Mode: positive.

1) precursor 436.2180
81.0711 (0.058), 85.0286 (0.039), 107.0855 (0.062) (C8H11+), 109.1015 (0.135) (C8H13+), 127.0391 (0.083) (C6H7O3+), 135.1160 (0.317) (C10H15+), 147.0419 (0.064), 153.0186 (0.175) (C7H5O4+), 153.1269 (1.000) (C10H17O+), 154.1304 (0.154), 159.0262 (0.041), 167.0697 (0.040), 181.0467 (0.049), 193.1142 (0.056), 221.1135 (0.054), 239.1280 (0.042) (C13H19O4+), 245.0632 (0.061), 247.0587 (0.042), 273.0755 (0.439), 274.0820 (0.077), 287.1243 (0.048), 289.0581 (0.089), 303.0492 (0.132), 311.1264 (0.041), 355.1734 (0.270) (C18H27O7+ (CH7NO3 lost)), 389.1450 (0.076), 397.1849 (0.637), 433.2108 (0.060)
Assignment: C19H34NO10+; most likely C19H30O10 as [M+NH4]+. No structure assigned. (p = 0.86). It comes off at 4.3 min.

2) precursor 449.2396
72.0815 (0.093) (C4H10N+), 86.0965 (0.088) (C5H12N+), 140.1427 (0.068) (C9H18N+), 147.0442 (0.243) (C9H7O2+), 151.0384 (0.602) (C8H7O3+), 183.1485 (0.093) (C10H19N2O+), 185.1648 (0.061) (C10H21N2O+), 192.0658 (0.101) (C10H10NO3+), 209.0918 (1.000) (C10H13N2O3+), 210.0957 (0.138), 220.0604 (0.443) (C11H10NO4+), 237.0871 (0.093) (C11H13N2O4+), 259.1440 (0.204) (C15H19N2O2+), 287.1385 (0.061) (C16H19N2O3+), 288.1233 (0.083) (C16H18NO4+), 291.1326 (0.064) (C15H19N2O4+), 305.1489 (0.673) (C16H21N2O4+), 306.1534 (0.117), 308.1603 (0.646) (C15H22N3O4+), 309.1627 (0.112), 319.0792 (0.116) (C14H13N3O6+•), 322.1745 (0.085) (C16H24N3O4+), 333.1438 (0.198) (C17H21N2O5+), 336.1551 (0.075) (C16H22N3O5+), 358.2119 (0.171) (C20H28N3O3+ (C2H5NO3 lost)), 404.2182 (0.645) (C21H30N3O5+ (CH3NO lost)), 405.2208 (0.151), 432.2152 (0.081)
Assignment: Tentative composition C22H33N4O6+. (p = 0.74). It comes off at 3.6 min.
Structure candidates, most likely first: Alternarolide III, C=C1NC(=O)C(CCCc2ccc(O)cc2)NC(=O)C(C(C)C)OC(=O)C(C)NC1=O as [M+NH4]+, p=0.16 | COc1ccc(CC(NC(=O)C2=CC(NC(=O)C(N)C(C)C)C(O)C(O)C2)C(N)=O)cc1 as [M+H]+, p=0.04 | not listed, p=0.80

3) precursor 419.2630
95.0865 (0.061), 107.0855 (0.099) (C8H11+), 109.1019 (0.170) (C8H13+), 111.1153 (0.094), 123.1149 (0.102), 133.0991 (0.053), 135.1142 (0.059), 137.1306 (0.152), 147.1176 (0.171) (C11H15+), 167.0698 (0.307) (C9H11O3+), 177.1673 (0.057), 193.1901 (0.116), 203.1787 (0.474) (C15H23+), 204.1830 (0.127), 221.1899 (1.000) (C15H25O+), 222.1921 (0.142)
Assignment: C21H39O8+; most likely C21H38O8 as [M+H]+. No structure assigned. (p = 0.75). It comes off at 4.8 min.

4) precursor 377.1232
137.0593 (0.067) (C8H9O2+), 141.0694 (0.086) (C11H9+), 144.0571 (0.076), 158.0707 (0.125), 161.0592 (0.255) (C10H9O2+), 161.0956 (0.073) (C11H13O+), 162.0656 (0.078), 167.0704 (0.195) (C9H11O3+), 169.0639 (0.101) (C12H9O+), 175.0748 (0.116) (C11H11O2+), 177.0910 (0.096) (C11H13O2+), 186.0682 (0.084), 187.0739 (0.079), 188.0468 (0.155) (C11H8O3+•), 189.0880 (0.120), 191.0696 (0.091) (C11H11O3+), 195.0806 (0.088) (C14H11O+), 201.0912 (1.000) (C13H13O2+), 202.0932 (0.162), 203.1019 (0.068), 213.0916 (0.065) (C14H13O2+), 214.0611 (0.130) (C13H10O3+•), 217.0488 (0.065) (C12H9O4+), 227.1067 (0.204) (C15H15O2+), 229.0855 (0.154) (C14H13O3+), 232.0725 (0.123) (C13H12O4+•), 255.0991 (0.114), 273.1117 (0.290) (C16H17O4+)
Assignment: C19H21O8+; most likely C19H20O8 as [M+H]+. No structure assigned. (p = 0.76). It comes off at 4.5 min.

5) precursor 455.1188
117.0336 (0.039), 139.0381 (0.029), 145.0281 (0.350) (C9H5O2+), 146.0318 (0.032), 149.0592 (0.042) (C9H9O2+), 177.0544 (1.000) (C10H9O3+), 178.0580 (0.124), 243.0502 (0.021), 437.1095 (0.034)
Assignment: C20H23O12+; most likely C20H22O12 as [M+H]+. No structure assigned. (p = 0.89). It comes off at 3.6 min.

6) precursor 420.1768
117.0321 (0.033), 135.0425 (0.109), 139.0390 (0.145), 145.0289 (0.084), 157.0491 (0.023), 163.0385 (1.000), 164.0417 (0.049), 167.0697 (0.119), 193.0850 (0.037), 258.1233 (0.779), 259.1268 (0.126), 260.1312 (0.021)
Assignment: Neutral losses: C6H10O5 to 258.1233. Fragments with one fitting formula: 139.0390 C7H7O3+. It comes off at 3.7 min.

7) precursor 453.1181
123.0438 (0.074) (C7H7O2+), 135.0450 (0.028), 137.0233 (0.104) (C7H5O3+), 147.0442 (0.074) (C9H7O2+), 163.0380 (0.126) (C9H7O3+), 165.0190 (0.033), 165.0550 (0.120) (C9H9O3+), 191.0340 (1.000) (C10H7O4+), 192.0369 (0.110), 207.0646 (0.041) (C11H11O4+), 221.0412 (0.035), 259.0594 (0.216) (C14H11O5+), 260.0612 (0.028), 287.0539 (0.341) (C15H11O6+), 288.0579 (0.665), 289.0605 (0.156), 301.0688 (0.192) (C16H13O6+), 302.0751 (0.030), 317.0631 (0.021), 343.0815 (0.081) (C18H15O7+), 411.1053 (0.039)
Assignment: Tentatively Cinchonain-Ib, O=C1CC(c2ccc(O)c(O)c2)c2c(cc(O)c3c2OC(c2ccc(O)c(O)c2)C(O)C3)O1 (C24H20O9, [M+H]+). (p = 0.62). It comes off at 4.0 min.
Structure candidates for C24H20O9 [M+H]+, most likely first: Cinchonain-Ib, O=C1CC(c2ccc(O)c(O)c2)c2c(cc(O)c3c2OC(c2ccc(O)c(O)c2)C(O)C3)O1, p=0.62 | cinchonain Id, O=C1CC(c2ccc(O)c(O)c2)c2c(O)cc3c(c2O1)CC(O)C(c1ccc(O)c(O)c1)O3, p=0.05 | O=C1CC(c2ccc(O)c(O)c2)c2c(cc3c(c2O)CC(O)C(c2ccc(O)c(O)c2)O3)O1, p=0.04 | not listed, p=0.29

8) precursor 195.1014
90.0455 (0.030), 91.0535 (0.095) (C7H7+), 93.0337 (0.106) (C6H5O+), 96.0194 (0.035), 103.0556 (0.173), 105.0395 (0.028), 105.0695 (0.030), 107.0132 (0.032), 107.0503 (0.036), 107.0857 (0.038), 109.0275 (0.071) (C6H5O2+ (C5H10O lost)), 111.0444 (0.304) (C6H7O2+ (C5H8O lost)), 115.0526 (0.037), 118.0397 (0.051), 131.0466 (0.040), 133.0623 (0.042), 135.0438 (0.068) (C8H7O2+ (C3H8O lost)), 135.0800 (0.087) (C9H11O+ (C2H4O2 lost)), 139.0377 (0.934), 140.0411 (0.040), 146.0676 (0.033), 154.0625 (1.000) (C8H10O3+•), 155.0666 (0.071)
Assignment: Composition C11H15O3+; not identified further. (p = 1.00). It comes off at 4.4 min.

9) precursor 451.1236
95.0489 (0.033), 115.0412 (0.026), 133.0507 (0.039), 135.0439 (0.054) (C8H7O2+), 139.0399 (0.045), 145.0264 (0.061), 147.0431 (0.053) (C9H7O2+), 163.0392 (1.000) (C9H7O3+), 164.0430 (0.106), 167.0691 (0.162) (C9H11O3+), 181.0512 (0.031), 191.0343 (0.023), 255.0655 (0.030), 271.0832 (0.047), 287.0534 (0.089) (C15H11O6+), 289.1563 (0.039), 303.0494 (0.189) (C15H11O7+), 304.0510 (0.045), 317.0650 (0.053) (C16H13O7+), 319.0803 (0.040) (C16H15O7+), 451.1254 (0.021) (precursor)
Assignment: C21H23O11+; most likely C21H22O11 as [M+H]+. No structure assigned. (p = 0.76). It comes off at 4.1 min.

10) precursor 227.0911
77.0389 (0.025), 95.0495 (0.109) (C6H7O+), 105.0457 (0.059), 111.0437 (0.021), 121.0268 (0.030), 123.0434 (0.031), 125.0230 (0.248) (C6H5O3+), 126.0253 (0.020), 139.0389 (0.027), 140.0464 (1.000) (C7H8O3+•), 141.0497 (0.076), 153.0516 (0.028), 154.0624 (0.031), 155.0689 (0.045), 181.0499 (0.112) (C9H9O4+ (C2H6O lost))
Assignment: Tentatively ethyl 4-hydroxy-3,5-dimethoxybenzoate, CCOC(=O)c1cc(OC)c(O)c(OC)c1 (C11H14O5, [M+H]+). Class: Benzene and substituted derivatives. (p = 0.67). It comes off at 4.7 min.
Structure candidates for C11H14O5 [M+H]+, most likely first: ethyl 4-hydroxy-3,5-dimethoxybenzoate, CCOC(=O)c1cc(OC)c(O)c(OC)c1, p=0.67 | COc1cc(C(=O)CCO)cc(OC)c1O, p=0.08 | not listed, p=0.25

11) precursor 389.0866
153.0563 (0.036), 181.0493 (0.524) (C9H9O4+), 182.0514 (0.066), 207.0283 (0.061) (C10H7O5+), 237.0541 (0.059) (C15H9O3+), 238.0624 (0.032), 240.0456 (0.035), 253.0482 (0.047) (C15H9O4+), 255.0638 (0.110) (C15H11O4+), 265.0486 (0.055) (C16H9O4+), 266.0517 (0.033), 268.0376 (0.192) (C15H8O5+•), 269.0417 (0.042), 281.0456 (0.035), 282.0520 (0.043), 283.0606 (1.000) (C16H11O5+), 284.0644 (0.115), 285.0395 (0.036), 285.0660 (0.034), 287.0170 (0.026), 311.0555 (0.149) (C17H11O6+ (C2H6O3 lost)), 312.0648 (0.041), 313.0365 (0.083), 315.0135 (0.132), 328.0589 (0.138) (C17H12O7+•), 343.0461 (0.025), 343.0849 (0.107), 371.0663 (0.037)
Assignment: C19H17O9+; most likely C19H16O9 as [M+H]+. No structure assigned. (p = 0.82). It comes off at 4.5 min.

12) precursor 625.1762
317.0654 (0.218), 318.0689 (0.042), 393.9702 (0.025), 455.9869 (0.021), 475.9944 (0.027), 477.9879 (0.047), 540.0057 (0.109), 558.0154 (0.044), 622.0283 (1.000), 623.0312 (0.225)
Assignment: Composition C28H33O16+; not identified further. Some main peaks are unassigned, so the spectrum may be mixed. It comes off at 4.0 min.

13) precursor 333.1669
111.0549 (0.063) (C5H7N2O+), 137.0599 (0.124) (C8H9O2+), 149.0607 (0.083), 151.0431 (0.113), 151.0661 (0.084), 152.0466 (0.060), 153.1265 (0.073) (C10H17O+), 161.0600 (0.117) (C10H9O2+), 164.0715 (0.060), 167.0766 (0.062), 181.0503 (0.219), 245.0922 (0.364) (C13H13N2O3+ (C2H8N4 lost)), 246.0955 (0.060), 255.0272 (0.153), 257.1071 (0.056), 259.1181 (0.685) (C13H15N4O2+ (C2H6N2O lost)), 260.1246 (0.114), 284.1163 (0.191), 287.0522 (0.104), 291.0975 (0.078), 291.1444 (1.000) (C14H19N4O3+ (CH2N2 lost)), 292.1466 (0.161), 302.1243 (0.463) (C14H16N5O3+ (CH5N lost)), 303.1288 (0.068), 315.0509 (0.308), 316.0565 (0.075), 331.0832 (0.078), 333.1645 (0.131) (precursor)
Assignment: Tentative composition C15H21N6O3+. (p = 0.71). It comes off at 3.6 min.

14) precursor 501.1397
119.0483 (0.079) (C8H7O+), 135.0436 (0.085) (C8H7O2+), 147.0432 (1.000) (C9H7O2+), 148.0464 (0.155), 163.0381 (0.490) (C9H7O3+), 173.1320 (0.054) (C13H17+), 181.0489 (0.304) (C9H9O4+), 281.1560 (0.056), 341.1830 (0.069), 347.0948 (0.073) (C14H19O10+), 363.0906 (0.070) (C14H19O11+), 371.0836 (0.053), 437.2182 (0.074), 438.2203 (0.052), 483.0966 (0.125), 499.2158 (0.688)
Assignment: Tentative composition C25H25O11+. (p = 0.72). It comes off at 4.4 min.

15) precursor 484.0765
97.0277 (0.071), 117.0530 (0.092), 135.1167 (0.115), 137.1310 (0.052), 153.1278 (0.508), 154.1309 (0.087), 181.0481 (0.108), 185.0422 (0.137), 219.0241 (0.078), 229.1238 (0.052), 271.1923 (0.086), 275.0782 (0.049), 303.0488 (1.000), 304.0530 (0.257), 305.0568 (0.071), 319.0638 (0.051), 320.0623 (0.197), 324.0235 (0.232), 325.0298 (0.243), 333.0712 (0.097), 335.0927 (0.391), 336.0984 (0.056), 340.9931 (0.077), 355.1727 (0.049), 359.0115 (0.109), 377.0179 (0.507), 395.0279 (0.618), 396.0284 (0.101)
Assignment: Ranked ion formulas (unconfirmed): C13H24N3NaO11PS+ (score 0.11, explains 97%). Fragments with one fitting formula: 153.1278 C10H17O+, 135.1167 C10H15+. It comes off at 3.8 min.

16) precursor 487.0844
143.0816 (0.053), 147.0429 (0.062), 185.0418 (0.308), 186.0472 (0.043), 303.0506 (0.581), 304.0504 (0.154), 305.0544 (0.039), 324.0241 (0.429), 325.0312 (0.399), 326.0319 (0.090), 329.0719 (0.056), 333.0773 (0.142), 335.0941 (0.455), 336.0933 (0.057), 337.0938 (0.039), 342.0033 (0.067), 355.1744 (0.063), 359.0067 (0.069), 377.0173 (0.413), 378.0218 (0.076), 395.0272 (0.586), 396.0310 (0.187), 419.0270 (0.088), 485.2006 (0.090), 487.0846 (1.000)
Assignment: Composition C21H20NaO12+; not identified further. It comes off at 3.8 min.

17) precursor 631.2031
93.0694 (0.084) (C7H9+), 107.0863 (0.040) (C8H11+), 121.1011 (0.283) (C9H13+), 122.1051 (0.073), 127.0402 (0.058), 131.0838 (0.040), 137.0603 (0.095) (C8H9O2+), 149.0937 (0.110), 163.0749 (0.053) (C10H11O2+), 167.0732 (0.060), 177.0902 (0.057) (C11H13O2+), 182.0507 (0.035), 303.0487 (1.000) (C15H11O7+), 304.0537 (0.199), 329.1582 (0.042) (C16H25O7+)
Assignment: [M+H]+ of C31H34O14; a weak lead is Cypellogin A, CC(C)(O)C1CC=C(C(=O)OCC2OC(Oc3c(-c4ccc(O)c(O)c4)oc4cc(O)cc(O)c4c3=O)C(O)C(O)C2O)CC1 or something close to it. (p = 0.52). It comes off at 4.7 min.

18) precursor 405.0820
95.0495 (0.044) (C6H7O+), 117.0332 (0.035), 121.0283 (0.047) (C7H5O2+), 135.0436 (0.119) (C8H7O2+), 139.0374 (0.039), 145.0280 (0.111) (C9H5O2+), 163.0387 (1.000) (C9H7O3+), 164.0410 (0.087)
Assignment: Tentative composition C19H17O10+. (p = 0.67). It comes off at 3.7 min.
Structure candidates for C19H16O10 [M+H]+, most likely first: O=C(C=Cc1ccc(O)c(O)c1)OC(C(=O)O)C(O)(C(=O)O)c1ccc(O)cc1 (in silico), p=0.13 | not listed, p=0.87

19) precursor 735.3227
167.0701 (1.000) (C9H11O3+), 168.0736 (0.120), 181.0859 (0.035), 193.0866 (0.084) (C11H13O3+), 211.0962 (0.144), 212.0984 (0.021)
Assignment: C37H44N8NaO7+; most likely C37H44N8O7 as [M+Na]+. No structure assigned. This ion alone may not settle the call. (p = 0.78). It comes off at 4.8 min.

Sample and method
Source given for the study: food metagenome
MS platform: maXis
Material: blueberry
Treatment: raw
Method: dilution 1x
Extract: ethanol
Project: GFOP - Food - Plate16 fruit/veg
